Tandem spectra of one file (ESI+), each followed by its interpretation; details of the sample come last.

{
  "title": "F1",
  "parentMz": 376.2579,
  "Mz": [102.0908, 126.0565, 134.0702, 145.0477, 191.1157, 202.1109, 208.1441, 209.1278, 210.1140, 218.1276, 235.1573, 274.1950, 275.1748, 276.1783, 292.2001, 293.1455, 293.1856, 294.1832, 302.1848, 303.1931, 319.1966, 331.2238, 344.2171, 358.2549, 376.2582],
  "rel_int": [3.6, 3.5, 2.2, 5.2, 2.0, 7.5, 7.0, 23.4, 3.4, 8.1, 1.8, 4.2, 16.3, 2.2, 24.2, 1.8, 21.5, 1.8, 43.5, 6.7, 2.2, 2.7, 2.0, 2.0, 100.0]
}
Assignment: Composition C21H34N3O3+; not identified further. Likely class: Benzene and substituted derivatives. Estimated probability 0.94. RT 5.2 min.
Fragment ions: 102.0908 = C5H12NO+ | 126.0565 = C6H8NO2+ | 202.1109 = C12H14N2O+• | 208.1441 = C11H18N3O+ loss of C10H16O2 | 209.1278 = C11H17N2O2+ loss of C10H17NO | 210.1140 = C11H16NO3+ loss of C10H18N2 | 275.1748 = C16H23N2O2+ loss of C5H11NO | 293.1856 = C16H25N2O3+ loss of C5H9N | 294.1832 = C15H24N3O3+ loss of C6H10 | 303.1931 = C17H25N3O2+• | 376.2582 = C21H34N3O3+ precursor

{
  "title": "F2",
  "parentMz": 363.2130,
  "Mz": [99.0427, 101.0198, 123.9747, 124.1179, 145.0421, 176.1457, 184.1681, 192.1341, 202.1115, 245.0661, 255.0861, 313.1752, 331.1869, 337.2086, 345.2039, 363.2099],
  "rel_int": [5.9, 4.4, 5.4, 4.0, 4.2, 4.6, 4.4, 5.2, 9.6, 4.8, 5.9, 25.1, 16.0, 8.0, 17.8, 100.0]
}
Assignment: Mass differences fit H2O to 345.2039, CH4O to 331.1869. No confident formula. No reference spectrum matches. RT 5.6 min.

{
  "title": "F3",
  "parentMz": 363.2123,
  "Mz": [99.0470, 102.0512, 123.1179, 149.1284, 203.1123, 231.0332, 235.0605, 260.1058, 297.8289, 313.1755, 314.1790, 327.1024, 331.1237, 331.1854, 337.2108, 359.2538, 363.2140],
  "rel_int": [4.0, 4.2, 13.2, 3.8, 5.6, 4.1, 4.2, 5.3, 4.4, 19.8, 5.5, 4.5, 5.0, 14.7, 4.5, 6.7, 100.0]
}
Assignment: Best ion formula, uncertain: C19H32NaO5+. A better scan would help confirm this. RT 5.6 min.

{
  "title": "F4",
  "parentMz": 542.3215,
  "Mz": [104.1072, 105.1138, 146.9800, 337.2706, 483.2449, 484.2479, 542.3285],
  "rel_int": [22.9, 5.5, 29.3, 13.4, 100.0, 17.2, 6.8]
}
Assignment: Composition C26H50NNaO7P+; not identified further. RT 5.8 min.

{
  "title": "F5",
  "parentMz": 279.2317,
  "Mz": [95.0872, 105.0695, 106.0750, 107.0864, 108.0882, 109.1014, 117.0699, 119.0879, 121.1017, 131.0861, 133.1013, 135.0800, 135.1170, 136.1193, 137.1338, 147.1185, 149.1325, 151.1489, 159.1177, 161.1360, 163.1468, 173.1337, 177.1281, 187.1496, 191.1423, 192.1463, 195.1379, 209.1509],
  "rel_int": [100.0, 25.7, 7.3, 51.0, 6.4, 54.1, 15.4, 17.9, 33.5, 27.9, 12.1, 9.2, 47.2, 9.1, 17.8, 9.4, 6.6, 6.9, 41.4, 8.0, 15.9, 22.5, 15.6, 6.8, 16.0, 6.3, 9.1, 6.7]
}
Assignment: Composition C18H31O2+; not identified further. Estimated probability 1.00. RT 6.0 min.
Fragment ions: 105.0695 = C8H9+ loss of C10H22O2 | 107.0864 = C8H11+ loss of C10H20O2 | 109.1014 = C8H13+ loss of C10H18O2 | 117.0699 = C9H9+ loss of C9H22O2 | 121.1017 = C9H13+ loss of C9H18O2 | 131.0861 = C10H11+ loss of C8H20O2 | 133.1013 = C10H13+ loss of C8H18O2 | 135.0800 = C9H11O+ loss of C9H20O | 135.1170 = C10H15+ loss of C8H16O2 | 137.1338 = C10H17+ loss of C8H14O2 | 149.1325 = C11H17+ loss of C7H14O2 | 151.1489 = C11H19+ loss of C7H12O2 | 177.1281 = C12H17O+ loss of C6H14O | 195.1379 = C12H19O2+ loss of C6H12

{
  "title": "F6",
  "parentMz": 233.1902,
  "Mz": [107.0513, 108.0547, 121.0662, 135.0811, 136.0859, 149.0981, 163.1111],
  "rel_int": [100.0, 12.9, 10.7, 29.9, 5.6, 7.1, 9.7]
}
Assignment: Best ion formula, uncertain: C16H25O+. This spectrum alone may not be enough to confirm it. Much of the strong signal is not assigned to this ion. RT 6.3 min.

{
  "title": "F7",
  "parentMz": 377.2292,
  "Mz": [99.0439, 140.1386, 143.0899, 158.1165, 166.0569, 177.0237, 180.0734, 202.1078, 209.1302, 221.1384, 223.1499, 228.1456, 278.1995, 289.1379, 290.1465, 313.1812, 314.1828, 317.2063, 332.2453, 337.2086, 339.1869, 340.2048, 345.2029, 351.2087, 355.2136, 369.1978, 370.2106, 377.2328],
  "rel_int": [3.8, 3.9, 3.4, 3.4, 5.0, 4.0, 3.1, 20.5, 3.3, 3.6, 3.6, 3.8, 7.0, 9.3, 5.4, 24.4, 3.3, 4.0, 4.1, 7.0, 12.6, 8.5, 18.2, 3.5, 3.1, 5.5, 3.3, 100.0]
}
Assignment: Best ion formula, uncertain: C20H34NaO5+. A better scan would help confirm this. RT 6.4 min.

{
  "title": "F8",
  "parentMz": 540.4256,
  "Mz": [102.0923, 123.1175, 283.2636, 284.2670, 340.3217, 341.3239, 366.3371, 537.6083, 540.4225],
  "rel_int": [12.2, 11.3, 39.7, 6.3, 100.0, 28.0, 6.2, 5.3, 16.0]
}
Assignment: Likely formula C31H57NO6 ([M+H]+, ion C31H58NO6+). Likely class: Fatty Acyls. Estimated probability 0.81. RT 6.8 min.
Ranked candidates for C31H57NO6 [M+H]+: CCCCCCCCCCCCCCCC(=O)OCCN1C(C)(C)CC(OC(=O)CCC(=O)O)CC1(C)C (in silico), p=23% | none of these, p=77%
Fragment ions: 102.0923 = C5H12NO+ | 123.1175 = C9H15+ | 283.2636 = C18H35O2+ | 340.3217 = C21H42NO2+ | 366.3371 = C23H44NO2+ loss of C8H14O4 | 540.4225 = C31H58NO6+ precursor

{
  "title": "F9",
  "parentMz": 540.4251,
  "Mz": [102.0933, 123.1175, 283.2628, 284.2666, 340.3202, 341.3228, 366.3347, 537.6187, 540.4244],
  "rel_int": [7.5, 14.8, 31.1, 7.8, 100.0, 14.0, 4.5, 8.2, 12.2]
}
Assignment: Likely formula C31H57NO6 ([M+H]+, ion C31H58NO6+). Likely class: Fatty Acyls. Estimated probability 0.80. RT 6.8 min.
Ranked candidates for C31H57NO6 [M+H]+: CCCCCCCCCCCCCCCC(=O)OCCN1C(C)(C)CC(OC(=O)CCC(=O)O)CC1(C)C (in silico), p=23% | none of these, p=77%
Fragment ions: 123.1175 = C9H15+ | 283.2628 = C18H35O2+ | 340.3202 = C21H42NO2+ | 540.4244 = C31H58NO6+ precursor

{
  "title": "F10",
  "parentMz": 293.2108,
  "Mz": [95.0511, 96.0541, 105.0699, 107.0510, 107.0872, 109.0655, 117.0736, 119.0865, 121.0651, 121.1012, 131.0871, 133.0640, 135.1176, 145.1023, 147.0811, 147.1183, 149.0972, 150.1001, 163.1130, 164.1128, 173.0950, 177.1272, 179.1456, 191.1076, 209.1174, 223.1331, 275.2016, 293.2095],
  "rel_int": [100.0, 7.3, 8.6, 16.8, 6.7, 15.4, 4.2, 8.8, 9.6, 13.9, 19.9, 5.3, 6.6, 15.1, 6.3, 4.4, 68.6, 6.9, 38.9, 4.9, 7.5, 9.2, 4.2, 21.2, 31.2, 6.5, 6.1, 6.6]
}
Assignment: Composition C18H29O3+; not identified further. Estimated probability 1.00. RT 6.9 min.
Fragment ions: 105.0699 = C8H9+ loss of C10H20O3 | 109.0655 = C7H9O+ loss of C11H20O2 | 119.0865 = C9H11+ loss of C9H18O3 | 121.0651 = C8H9O+ loss of C10H20O2 | 121.1012 = C9H13+ loss of C9H16O3 | 131.0871 = C10H11+ loss of C8H18O3 | 135.1176 = C10H15+ loss of C8H14O3 | 145.1023 = C11H13+ loss of C7H16O3 | 147.0811 = C10H11O+ loss of C8H18O2 | 147.1183 = C11H15+ loss of C7H14O3 | 149.0972 = C10H13O+ loss of C8H16O2 | 163.1130 = C11H15O+ loss of C7H14O2 | 177.1272 = C12H17O+ loss of C6H12O2 | 191.1076 = C12H15O2+ loss of C6H14O | 209.1174 = C12H17O3+ loss of C6H12 | 223.1331 = C13H19O3+ loss of C5H10 | 275.2016 = C18H27O2+ loss of H2O | 293.2095 = C18H29O3+ precursor

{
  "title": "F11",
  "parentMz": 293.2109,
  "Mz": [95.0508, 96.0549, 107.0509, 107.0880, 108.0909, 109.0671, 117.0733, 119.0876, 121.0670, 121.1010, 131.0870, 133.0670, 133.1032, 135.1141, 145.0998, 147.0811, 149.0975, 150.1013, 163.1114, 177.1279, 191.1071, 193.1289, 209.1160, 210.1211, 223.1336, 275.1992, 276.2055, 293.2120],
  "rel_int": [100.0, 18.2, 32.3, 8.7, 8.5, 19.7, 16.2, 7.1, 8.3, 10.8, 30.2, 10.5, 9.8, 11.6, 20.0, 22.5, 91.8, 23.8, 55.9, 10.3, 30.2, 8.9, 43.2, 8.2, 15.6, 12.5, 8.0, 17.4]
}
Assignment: Low-mass fragments fit 149.0975 C10H13O+, 131.0870 C10H11+, 121.1010 C9H13+. No confident formula. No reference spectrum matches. RT 6.9 min.

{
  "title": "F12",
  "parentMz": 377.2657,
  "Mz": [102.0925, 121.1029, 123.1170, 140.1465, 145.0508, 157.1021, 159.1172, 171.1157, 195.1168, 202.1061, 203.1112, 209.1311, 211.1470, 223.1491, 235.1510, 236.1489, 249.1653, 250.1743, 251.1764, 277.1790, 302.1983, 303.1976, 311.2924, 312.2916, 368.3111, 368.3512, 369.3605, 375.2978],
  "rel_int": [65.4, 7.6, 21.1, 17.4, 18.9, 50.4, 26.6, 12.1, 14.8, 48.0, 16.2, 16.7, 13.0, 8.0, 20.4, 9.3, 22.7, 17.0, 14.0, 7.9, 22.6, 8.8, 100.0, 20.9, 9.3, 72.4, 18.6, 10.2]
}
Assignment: Composition C21H38NaO4+; not identified further. Another ion of the same compound would help confirm this. Much of the strong signal is not assigned to this ion. RT 7.0 min.

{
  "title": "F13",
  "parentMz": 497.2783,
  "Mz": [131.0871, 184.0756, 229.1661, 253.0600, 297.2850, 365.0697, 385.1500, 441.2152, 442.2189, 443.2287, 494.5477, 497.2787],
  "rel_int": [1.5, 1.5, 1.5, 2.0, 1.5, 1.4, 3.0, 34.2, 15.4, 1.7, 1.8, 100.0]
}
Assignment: Tentatively Cc1c(C)c(S(=O)(=O)NC(N)=NCCCC(N)C(=O)OC(C)(C)C)c(C)c2c1OC(C)(C)CC2 (C24H40N4O5S, [M+H]+). A better scan would help confirm this. Estimated probability 0.54. RT 7.0 min.
Ranked candidates for C24H40N4O5S [M+H]+: Cc1c(C)c(S(=O)(=O)NC(N)=NCCCC(N)C(=O)OC(C)(C)C)c(C)c2c1OC(C)(C)CC2, p=54% | none of these, p=46%
Fragment ions: 131.0871 = C10H11+ | 229.1661 = C10H21N4O2+ | 441.2152 = C20H33N4O5S+ loss of C4H8 | 497.2787 = C24H41N4O5S+ precursor

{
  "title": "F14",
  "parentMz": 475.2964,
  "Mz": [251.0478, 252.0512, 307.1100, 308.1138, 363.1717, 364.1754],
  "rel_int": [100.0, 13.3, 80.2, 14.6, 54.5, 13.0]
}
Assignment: Likely formula C28H43O4P ([M+H]+, ion C28H44O4P+). Likely class: Organic phosphoric acids and derivatives. Estimated probability 0.90. RT 7.0 min.
Ranked candidates for C28H43O4P [M+H]+: bis(2,4-ditert-butylphenyl) hydrogen phosphate, CC(C)(C)c1ccc(OP(=O)(O)Oc2ccc(C(C)(C)C)cc2C(C)(C)C)c(C(C)(C)C)c1, p=30% | bis(2,6-ditert-butylphenyl) hydrogen phosphate, CC(C)(C)c1cccc(C(C)(C)C)c1OP(=O)(O)Oc1c(C(C)(C)C)cccc1C(C)(C)C, p=7% | CC(C)(C)CC(C)(C)c1ccc(OP(=O)(O)Oc2ccc(C(C)(C)CC(C)(C)C)cc2)cc1, p=4% | bis(3,5-ditert-butylphenyl) hydrogen phosphate, CC(C)(C)c1cc(OP(=O)(O)Oc2cc(C(C)(C)C)cc(C(C)(C)C)c2)cc(C(C)(C)C)c1, p=3% | none of these, p=56%
Fragment ions: 251.0478 = C12H12O4P+ | 307.1100 = C16H20O4P+ loss of C12H24 | 363.1717 = C20H28O4P+ loss of C8H16

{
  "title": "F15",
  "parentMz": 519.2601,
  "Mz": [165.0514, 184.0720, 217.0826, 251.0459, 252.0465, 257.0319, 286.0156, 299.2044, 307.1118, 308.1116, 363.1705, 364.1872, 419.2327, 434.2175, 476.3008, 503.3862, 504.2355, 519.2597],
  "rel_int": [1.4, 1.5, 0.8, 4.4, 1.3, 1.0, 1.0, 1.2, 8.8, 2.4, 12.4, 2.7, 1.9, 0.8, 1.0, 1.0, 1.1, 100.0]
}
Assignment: Best ion formula, uncertain: C24H40N4NaO5S+. Another ion of the same compound would help confirm this. Estimated probability 0.70. RT 7.1 min.
Fragment ions: 165.0514 = C4H9N2O5+ | 184.0720 = C7H10N3O3+ | 217.0826 = C8H13N2O5+ | 519.2597 = C24H40N4NaO5S+ precursor

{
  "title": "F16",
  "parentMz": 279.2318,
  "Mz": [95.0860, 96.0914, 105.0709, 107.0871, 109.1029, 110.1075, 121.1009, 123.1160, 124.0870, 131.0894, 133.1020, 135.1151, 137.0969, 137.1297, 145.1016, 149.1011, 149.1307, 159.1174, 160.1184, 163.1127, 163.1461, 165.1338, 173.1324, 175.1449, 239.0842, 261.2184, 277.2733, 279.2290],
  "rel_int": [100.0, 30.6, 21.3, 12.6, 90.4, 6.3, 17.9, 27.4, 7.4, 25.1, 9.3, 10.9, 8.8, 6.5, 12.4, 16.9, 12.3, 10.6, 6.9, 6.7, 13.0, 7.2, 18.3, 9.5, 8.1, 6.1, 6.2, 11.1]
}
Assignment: Composition C18H31O2+; not identified further. Much of the strong signal is not assigned to this ion. RT 7.1 min.

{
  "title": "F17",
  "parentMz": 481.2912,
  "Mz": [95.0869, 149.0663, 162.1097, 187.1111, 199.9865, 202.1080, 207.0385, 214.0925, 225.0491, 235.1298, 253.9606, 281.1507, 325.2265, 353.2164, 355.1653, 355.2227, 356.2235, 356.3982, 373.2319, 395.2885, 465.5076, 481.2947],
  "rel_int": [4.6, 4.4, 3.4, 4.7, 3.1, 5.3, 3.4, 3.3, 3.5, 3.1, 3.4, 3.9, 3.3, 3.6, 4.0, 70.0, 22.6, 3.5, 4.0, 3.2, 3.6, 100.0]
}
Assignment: Best ion formula, uncertain: C28H42NaO5+. A better scan would help confirm this. RT 7.1 min.

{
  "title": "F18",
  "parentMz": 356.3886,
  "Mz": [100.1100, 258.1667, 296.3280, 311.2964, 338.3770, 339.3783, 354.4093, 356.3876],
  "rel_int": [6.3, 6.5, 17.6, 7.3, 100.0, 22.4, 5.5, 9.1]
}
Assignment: Likely formula C23H49NO ([M+H]+, ion C23H50NO+). A better scan would help confirm this. Estimated probability 0.79. RT 7.1 min.
Ranked candidates for C23H49NO [M+H]+: 1-(icosylamino)propan-2-ol, CCCCCCCCCCCCCCCCCCCCNCC(C)O, p=12% | 1-aminotricosan-2-ol, CCCCCCCCCCCCCCCCCCCCCC(O)CN, p=3% | none of these, p=85%
Fragment ions: 338.3770 = C23H48N+ loss of H2O | 356.3876 = C23H50NO+ precursor

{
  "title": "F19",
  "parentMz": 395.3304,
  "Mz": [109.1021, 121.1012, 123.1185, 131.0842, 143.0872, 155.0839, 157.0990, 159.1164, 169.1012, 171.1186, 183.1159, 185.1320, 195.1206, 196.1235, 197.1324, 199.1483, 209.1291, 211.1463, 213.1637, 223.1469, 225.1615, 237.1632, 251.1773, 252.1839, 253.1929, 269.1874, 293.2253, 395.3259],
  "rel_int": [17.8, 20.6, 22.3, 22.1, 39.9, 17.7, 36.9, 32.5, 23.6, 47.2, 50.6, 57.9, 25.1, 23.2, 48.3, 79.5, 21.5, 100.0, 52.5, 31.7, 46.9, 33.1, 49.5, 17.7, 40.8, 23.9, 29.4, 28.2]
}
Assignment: Low-mass fragments fit 171.1186 C13H15+, 169.1012 C13H13+, 121.1012 C9H13+, 109.1021 C8H13+. No confident formula. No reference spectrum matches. RT 7.2 min.

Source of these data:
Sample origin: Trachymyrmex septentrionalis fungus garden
Mass spectrometer: maXis
Study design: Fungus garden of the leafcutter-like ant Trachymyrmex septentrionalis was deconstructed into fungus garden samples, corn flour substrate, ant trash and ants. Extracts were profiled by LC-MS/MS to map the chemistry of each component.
Material: fungus garden
Extract: dichloromethane:methanol 2:1
Method: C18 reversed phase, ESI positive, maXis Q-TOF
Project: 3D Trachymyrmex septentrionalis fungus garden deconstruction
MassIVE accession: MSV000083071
